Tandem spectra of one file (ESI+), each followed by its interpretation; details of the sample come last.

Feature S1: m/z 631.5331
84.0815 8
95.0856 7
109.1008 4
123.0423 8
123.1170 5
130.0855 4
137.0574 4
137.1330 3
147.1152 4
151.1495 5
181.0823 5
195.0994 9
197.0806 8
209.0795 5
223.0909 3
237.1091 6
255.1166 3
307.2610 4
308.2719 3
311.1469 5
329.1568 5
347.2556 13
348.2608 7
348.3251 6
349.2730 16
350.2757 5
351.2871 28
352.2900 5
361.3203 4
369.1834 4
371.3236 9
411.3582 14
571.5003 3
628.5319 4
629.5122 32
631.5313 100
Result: Small ions: 137.1330 C10H17+, 123.1170 C9H15+, 109.1008 C8H13+, 95.0856 C7H11+, 84.0815 C5H10N+. Formula: undetermined. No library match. Retention 607 s.

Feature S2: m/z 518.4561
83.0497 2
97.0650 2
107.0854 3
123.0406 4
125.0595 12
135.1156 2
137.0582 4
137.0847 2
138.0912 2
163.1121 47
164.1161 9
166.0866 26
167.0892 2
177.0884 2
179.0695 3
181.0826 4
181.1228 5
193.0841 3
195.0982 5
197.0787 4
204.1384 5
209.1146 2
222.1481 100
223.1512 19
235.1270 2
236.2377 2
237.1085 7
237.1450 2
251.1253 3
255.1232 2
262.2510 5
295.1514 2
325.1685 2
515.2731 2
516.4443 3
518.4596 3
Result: Tentative formulas, best first: C33H60NO3+ (score 0.76, explains 55%). The first would be C33H59NO3 as [M+H]+. Assuming C33H60NO3+: fragments: 222.1481 C13H20NO2+, 204.1384 C13H18NO+, 181.1228 C11H17O2+, 166.0866 C9H12NO2+, 163.1121 C11H15O+, 125.0595 C7H9O2+. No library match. Retention 609 s.

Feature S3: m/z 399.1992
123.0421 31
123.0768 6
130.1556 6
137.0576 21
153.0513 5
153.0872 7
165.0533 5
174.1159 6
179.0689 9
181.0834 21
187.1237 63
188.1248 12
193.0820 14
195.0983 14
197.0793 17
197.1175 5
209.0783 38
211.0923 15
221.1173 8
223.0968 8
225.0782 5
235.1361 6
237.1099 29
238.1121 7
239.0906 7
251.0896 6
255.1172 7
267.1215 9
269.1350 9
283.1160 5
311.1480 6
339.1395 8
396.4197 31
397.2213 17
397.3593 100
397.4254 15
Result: Ion formula probably C18H32NaO8+. This ion alone may not settle the call. Retention 630 s.

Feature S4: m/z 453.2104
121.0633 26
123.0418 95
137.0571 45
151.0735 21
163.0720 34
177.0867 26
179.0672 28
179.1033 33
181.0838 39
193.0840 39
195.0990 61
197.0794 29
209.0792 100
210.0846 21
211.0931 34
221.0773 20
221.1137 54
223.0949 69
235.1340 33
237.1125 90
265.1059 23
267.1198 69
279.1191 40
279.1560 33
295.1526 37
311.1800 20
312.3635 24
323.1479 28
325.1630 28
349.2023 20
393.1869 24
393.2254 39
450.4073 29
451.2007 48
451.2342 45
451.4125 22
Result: C21H34NaO9+; most likely C21H34O9 as [M+Na]+. No structure assigned. Estimated probability 0.73. Retention 721 s.
Annotated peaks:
  m/z 121.0633 C6H10NaO+
  m/z 137.0571 C6H10NaO2+
  m/z 151.0735 C7H12NaO2+
  m/z 179.0672 C8H12NaO3+
  m/z 181.0838 C8H14NaO3+
  m/z 193.0840 C9H14NaO3+
  m/z 195.0990 C9H16NaO3+
  m/z 197.0794 C8H14NaO4+
  m/z 209.0792 C9H14NaO4+
  m/z 223.0949 C10H16NaO4+
  m/z 235.1340 C14H19O3+
  m/z 265.1059 C12H18NaO5+ loss of C9H16O4
  m/z 267.1198 C12H20NaO5+ loss of C9H14O4
  m/z 279.1560 C14H24NaO4+ loss of C7H10O5
  m/z 295.1526 C14H24NaO5+ loss of C7H10O4
  m/z 325.1630 C15H26NaO6+ loss of C6H8O3
  m/z 349.2023 C20H29O5+ loss of CH5NaO4
  m/z 393.1869 C19H30NaO7+ loss of C2H4O2

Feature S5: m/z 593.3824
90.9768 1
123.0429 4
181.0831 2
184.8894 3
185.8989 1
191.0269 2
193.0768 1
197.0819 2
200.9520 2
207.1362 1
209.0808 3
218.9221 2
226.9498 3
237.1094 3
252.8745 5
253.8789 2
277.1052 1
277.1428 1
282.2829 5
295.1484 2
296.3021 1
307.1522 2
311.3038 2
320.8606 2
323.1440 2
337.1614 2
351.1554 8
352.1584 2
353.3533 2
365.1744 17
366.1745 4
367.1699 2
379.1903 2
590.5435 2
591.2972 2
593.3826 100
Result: Ion formula probably C35H54NaO6+. Retention 728 s.

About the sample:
Organism: Ceratotherium simum simum
Mass spectrometer: maXis
Preparation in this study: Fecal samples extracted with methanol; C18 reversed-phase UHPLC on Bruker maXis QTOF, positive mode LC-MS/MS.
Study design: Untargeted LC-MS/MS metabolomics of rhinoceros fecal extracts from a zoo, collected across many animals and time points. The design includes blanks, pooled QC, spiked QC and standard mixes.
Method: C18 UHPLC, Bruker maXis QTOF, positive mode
Extract: methanol
Material: feces
Data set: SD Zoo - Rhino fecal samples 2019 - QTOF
Tags: rhino, transition, fecal metabolome
